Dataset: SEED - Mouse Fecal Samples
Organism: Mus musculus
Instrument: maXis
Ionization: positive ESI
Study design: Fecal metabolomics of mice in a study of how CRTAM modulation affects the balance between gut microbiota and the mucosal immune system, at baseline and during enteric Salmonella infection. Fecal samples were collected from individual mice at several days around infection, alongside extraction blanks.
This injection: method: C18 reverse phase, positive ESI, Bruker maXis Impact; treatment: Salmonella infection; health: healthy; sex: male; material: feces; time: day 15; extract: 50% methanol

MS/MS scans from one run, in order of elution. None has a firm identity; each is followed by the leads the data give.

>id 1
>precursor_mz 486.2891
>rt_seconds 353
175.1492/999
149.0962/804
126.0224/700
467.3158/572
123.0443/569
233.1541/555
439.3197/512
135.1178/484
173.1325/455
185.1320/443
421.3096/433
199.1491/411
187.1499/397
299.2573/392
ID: Ion formula probably C25H44NO6S+. Estimated probability 0.52.
Possible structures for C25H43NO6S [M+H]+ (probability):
CC(CC(=O)NCCS(=O)(=O)O)C1CCC2C1C(C)CC1C2C(O)CC2CC(O)CCC21C: 15%
CC(CCC(=O)NCS(=O)(=O)O)C1CCC2C3C(O)CC4CC(O)CCC4(C)C3CCC12C: 7%
not listed: 78%

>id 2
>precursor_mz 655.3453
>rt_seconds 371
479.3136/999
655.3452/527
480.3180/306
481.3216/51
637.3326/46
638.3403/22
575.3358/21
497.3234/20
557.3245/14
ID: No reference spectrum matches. Candidate ion formulas, none certain: C32H51N2O12+ 0.26. Losses from the precursor: C6H8O6 to 479.3136.

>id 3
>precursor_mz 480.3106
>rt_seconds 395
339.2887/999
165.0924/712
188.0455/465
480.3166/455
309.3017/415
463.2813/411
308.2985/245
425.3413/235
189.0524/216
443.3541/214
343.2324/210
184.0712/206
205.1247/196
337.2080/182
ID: Ion formula probably C23H47NO7P+. A better scan would help confirm this. Estimated probability 0.64.

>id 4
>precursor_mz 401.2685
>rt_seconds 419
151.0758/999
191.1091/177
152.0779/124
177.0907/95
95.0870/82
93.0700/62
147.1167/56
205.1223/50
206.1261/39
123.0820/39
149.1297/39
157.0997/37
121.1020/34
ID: Ion formula probably C25H37O4+. Estimated probability 0.62.
Possible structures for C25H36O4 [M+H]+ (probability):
11'-carboxy-gamma-tocotrienol, CC(=CCCC1(C)CCc2cc(O)c(C)c(C)c2O1)CCC=C(C)CCC(=O)O: 38%
not listed: 62%

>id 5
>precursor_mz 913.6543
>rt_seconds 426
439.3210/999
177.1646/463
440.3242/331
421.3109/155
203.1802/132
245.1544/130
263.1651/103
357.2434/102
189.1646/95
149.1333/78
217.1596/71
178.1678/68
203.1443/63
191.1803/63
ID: Ion formula probably C58H89O8+. Estimated probability 0.87.

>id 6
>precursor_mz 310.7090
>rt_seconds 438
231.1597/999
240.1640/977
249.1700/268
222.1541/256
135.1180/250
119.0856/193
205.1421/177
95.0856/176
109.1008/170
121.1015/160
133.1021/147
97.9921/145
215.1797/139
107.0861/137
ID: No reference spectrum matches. No confident formula. By mass alone: 107.0861 C8H11+, 95.0856 C7H11+.

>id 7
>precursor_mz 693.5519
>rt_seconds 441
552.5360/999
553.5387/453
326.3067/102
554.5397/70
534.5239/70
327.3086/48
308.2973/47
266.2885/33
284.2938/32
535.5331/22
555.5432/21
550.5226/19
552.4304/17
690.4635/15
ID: A weak lead: PE-Cer 35:0;O3, C37H77N2O7P, [M+H]+. Estimated probability 0.96.

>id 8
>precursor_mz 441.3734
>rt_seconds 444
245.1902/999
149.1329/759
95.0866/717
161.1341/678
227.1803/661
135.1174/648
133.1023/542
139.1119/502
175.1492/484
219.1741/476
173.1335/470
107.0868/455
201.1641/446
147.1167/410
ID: [M+H]+ of C30H48O2, probably Soyaspongenol C, CC1(C)C=CC2(C)CCC3(C)C(=CCC4C5(C)CCC(O)C(C)(CO)C5CCC43C)C2C1. Likely class: Prenol lipids. Estimated probability 0.73.
Possible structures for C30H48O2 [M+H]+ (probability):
Soyaspongenol C, CC1(C)C=CC2(C)CCC3(C)C(=CCC4C5(C)CCC(O)C(C)(CO)C5CCC43C)C2C1: 73%
allobetulone, CC1(C)CCC23CCC4(C)C(CCC5C6(C)CCC(=O)C(C)(C)C6CCC54C)C2C1OC3: 5%
betulone, C=C(C)C1CCC2(CO)CCC3(C)C(CCC4C5(C)CCC(=O)C(C)(C)C5CCC43C)C12: 4%
not listed: 18%
